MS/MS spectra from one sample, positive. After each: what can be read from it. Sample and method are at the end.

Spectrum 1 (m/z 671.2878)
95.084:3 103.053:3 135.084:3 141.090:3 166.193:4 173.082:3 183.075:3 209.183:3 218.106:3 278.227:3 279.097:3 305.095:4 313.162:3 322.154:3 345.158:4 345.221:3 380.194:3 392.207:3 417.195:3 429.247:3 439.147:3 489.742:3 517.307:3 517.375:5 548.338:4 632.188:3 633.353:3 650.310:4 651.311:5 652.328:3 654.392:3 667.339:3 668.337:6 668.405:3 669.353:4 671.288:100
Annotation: Best ion formula, uncertain: C30H48NaO15+. Another ion of the same compound would help confirm this. It comes off at 4.9 min.

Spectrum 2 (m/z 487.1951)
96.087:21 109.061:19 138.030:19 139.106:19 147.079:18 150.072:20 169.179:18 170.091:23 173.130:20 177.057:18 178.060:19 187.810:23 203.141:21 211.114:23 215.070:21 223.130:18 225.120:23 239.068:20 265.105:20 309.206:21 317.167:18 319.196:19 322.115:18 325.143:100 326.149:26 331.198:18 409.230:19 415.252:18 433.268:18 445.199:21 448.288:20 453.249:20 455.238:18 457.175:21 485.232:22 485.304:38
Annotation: Best ion formula, uncertain: C24H32NaO9+. Some main peaks are unassigned, so the spectrum may be mixed. It comes off at 4.2 min.

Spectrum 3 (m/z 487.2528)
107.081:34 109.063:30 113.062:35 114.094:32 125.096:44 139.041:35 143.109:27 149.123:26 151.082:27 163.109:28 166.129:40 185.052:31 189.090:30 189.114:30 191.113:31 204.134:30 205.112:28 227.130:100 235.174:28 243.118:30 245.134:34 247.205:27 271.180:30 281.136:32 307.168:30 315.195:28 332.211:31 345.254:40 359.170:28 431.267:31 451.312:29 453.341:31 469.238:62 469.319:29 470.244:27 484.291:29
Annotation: Fragments with one fitting formula: 125.096 C8H13O+, 107.081 C3H11N2O2+. No confident formula. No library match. It comes off at 4.7 min.

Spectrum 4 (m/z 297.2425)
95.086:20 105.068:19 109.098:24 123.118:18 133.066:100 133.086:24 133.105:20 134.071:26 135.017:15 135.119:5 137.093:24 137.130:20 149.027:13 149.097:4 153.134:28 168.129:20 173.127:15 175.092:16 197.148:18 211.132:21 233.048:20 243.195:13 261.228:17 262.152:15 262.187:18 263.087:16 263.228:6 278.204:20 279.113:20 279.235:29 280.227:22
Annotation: Ion formula C18H33O3+; adduct and structure open. Some main peaks are unassigned, so the spectrum may be mixed. It comes off at 5.1 min.

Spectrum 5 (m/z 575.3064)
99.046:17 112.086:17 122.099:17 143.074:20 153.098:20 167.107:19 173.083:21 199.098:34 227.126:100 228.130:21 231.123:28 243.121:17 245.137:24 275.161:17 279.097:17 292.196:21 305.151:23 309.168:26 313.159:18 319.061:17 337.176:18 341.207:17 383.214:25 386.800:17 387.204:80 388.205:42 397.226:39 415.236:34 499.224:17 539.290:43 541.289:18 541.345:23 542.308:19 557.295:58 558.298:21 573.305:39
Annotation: Losses from the precursor: H2O to 557.295. Fragments with one fitting formula: 167.107 C10H15O2+. No confident formula. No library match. It comes off at 5.0 min.

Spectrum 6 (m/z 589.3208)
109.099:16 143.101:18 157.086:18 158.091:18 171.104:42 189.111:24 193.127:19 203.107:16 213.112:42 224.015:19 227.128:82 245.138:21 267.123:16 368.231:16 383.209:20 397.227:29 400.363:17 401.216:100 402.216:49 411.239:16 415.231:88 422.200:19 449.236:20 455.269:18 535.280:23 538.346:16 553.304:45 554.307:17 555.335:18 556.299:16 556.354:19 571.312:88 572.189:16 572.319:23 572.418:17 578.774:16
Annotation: Best ion formula, uncertain: C29H49O12+. It comes off at 5.2 min.
Annotated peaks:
  157.086 C8H13O3+
  189.111 C9H17O4+
  203.107 C13H15O2+
  213.112 C11H17O4+
  227.128 C12H19O4+
  245.138 C12H21O5+
  267.123 C14H19O5+
  401.216 C20H33O8+
  411.239 C22H35O7+
  415.231 C21H35O8+
  571.312 C29H47O11+ (loss of H2O)
  572.319 C29H48O11+•

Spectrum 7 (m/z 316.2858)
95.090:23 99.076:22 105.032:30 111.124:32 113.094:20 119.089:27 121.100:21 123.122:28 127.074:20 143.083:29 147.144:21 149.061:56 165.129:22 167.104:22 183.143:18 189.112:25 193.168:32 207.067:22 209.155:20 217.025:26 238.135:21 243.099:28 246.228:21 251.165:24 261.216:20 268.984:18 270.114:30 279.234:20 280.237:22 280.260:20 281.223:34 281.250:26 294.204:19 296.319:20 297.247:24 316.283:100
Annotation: Best ion formula, uncertain: C18H38NO3+. This scan alone may not settle the call. Some main peaks are unassigned, so the spectrum may be mixed. It comes off at 5.3 min.

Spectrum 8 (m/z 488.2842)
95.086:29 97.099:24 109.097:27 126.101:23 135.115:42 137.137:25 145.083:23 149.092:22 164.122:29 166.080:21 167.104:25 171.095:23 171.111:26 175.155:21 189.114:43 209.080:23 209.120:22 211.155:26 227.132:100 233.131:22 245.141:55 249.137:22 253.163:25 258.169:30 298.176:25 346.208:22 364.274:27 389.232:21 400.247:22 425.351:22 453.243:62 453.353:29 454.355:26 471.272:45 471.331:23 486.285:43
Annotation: Fragments with one fitting formula: 149.092 C5H13N2O3+, 95.086 C7H11+. No confident formula. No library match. It comes off at 4.8 min.

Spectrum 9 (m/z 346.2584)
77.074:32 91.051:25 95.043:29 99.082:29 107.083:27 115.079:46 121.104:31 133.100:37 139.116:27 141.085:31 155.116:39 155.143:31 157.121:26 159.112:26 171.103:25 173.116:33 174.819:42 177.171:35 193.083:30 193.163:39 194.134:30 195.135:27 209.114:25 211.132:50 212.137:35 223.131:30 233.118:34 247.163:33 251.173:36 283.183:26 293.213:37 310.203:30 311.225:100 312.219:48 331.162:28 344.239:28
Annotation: Fragments with one fitting formula: 155.143 C10H19O+. No confident formula. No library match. It comes off at 4.5 min.

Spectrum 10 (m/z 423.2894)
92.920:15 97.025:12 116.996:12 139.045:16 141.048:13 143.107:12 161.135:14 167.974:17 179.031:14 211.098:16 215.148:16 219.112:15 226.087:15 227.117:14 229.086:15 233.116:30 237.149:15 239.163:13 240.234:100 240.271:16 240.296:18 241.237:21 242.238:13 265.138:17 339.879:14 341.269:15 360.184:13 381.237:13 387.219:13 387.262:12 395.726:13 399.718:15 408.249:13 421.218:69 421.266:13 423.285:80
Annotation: Fragments with one fitting formula: 143.107 C8H15O2+. No confident formula. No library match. It comes off at 4.7 min.

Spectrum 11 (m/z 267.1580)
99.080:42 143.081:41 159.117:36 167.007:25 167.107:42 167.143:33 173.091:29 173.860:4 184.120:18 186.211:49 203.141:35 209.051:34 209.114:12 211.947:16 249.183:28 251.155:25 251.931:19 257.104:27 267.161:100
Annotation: Losses from the precursor: CH2O2 + H2O to 203.141. Fragments with one fitting formula: 167.143 C11H19O+, 159.117 C12H15+. No confident formula. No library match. It comes off at 4.4 min.

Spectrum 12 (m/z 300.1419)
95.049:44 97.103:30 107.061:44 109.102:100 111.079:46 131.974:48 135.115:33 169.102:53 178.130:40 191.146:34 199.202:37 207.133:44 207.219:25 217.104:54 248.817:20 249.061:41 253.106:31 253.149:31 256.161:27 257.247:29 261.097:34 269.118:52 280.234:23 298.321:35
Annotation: Fragments with one fitting formula: 107.061 C6H7N2+, 95.049 C6H7O+. No confident formula. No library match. It comes off at 5.1 min.

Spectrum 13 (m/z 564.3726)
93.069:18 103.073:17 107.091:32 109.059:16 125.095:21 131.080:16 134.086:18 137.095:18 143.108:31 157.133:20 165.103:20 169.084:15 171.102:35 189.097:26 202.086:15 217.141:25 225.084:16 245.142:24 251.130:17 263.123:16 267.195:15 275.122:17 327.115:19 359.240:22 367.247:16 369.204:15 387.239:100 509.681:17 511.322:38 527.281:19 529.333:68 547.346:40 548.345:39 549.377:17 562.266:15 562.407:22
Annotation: Losses from the precursor: NH3 to 547.346, H2O + NH3 to 529.333. Fragments with one fitting formula: 93.069 C7H9+. No confident formula. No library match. It comes off at 5.2 min.

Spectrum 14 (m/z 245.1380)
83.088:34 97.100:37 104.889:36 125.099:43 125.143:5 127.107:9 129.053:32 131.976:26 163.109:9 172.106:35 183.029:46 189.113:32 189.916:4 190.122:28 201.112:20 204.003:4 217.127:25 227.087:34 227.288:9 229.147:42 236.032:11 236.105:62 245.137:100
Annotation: Best ion formula, uncertain: C12H21O5+. May be an in-source fragment. Some main peaks are unassigned, so the spectrum may be mixed. It comes off at 4.4 min.

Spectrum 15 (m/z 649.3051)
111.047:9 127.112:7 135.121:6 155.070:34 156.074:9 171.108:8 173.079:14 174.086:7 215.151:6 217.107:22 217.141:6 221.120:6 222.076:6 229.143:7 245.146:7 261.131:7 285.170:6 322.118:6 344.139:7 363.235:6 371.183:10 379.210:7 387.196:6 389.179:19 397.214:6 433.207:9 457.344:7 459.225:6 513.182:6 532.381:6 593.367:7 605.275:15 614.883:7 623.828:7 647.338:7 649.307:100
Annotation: Best ion formula, uncertain: C30H49O15+. Another ion of the same compound would help confirm this. It comes off at 4.9 min.

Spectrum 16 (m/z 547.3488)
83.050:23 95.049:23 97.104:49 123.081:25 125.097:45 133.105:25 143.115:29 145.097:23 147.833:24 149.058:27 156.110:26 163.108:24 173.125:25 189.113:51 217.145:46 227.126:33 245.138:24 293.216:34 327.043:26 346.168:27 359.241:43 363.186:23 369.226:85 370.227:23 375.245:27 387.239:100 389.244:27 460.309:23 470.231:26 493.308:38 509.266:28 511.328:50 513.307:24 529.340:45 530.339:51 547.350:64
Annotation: Losses from the precursor: 2 H2O to 511.328. Fragments with one fitting formula: 145.097 C6H13N2O2+, 123.081 C8H11O+, 95.049 C6H7O+. No confident formula. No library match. It comes off at 5.2 min.

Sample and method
Organism or sample type: Homo sapiens
Instrument: maXis
Sample metadata: clinical group: healthy; material: skin swab; method: C18 reverse phase, ESI positive, maXis; extract: ethanol-water (1:1)
Dataset: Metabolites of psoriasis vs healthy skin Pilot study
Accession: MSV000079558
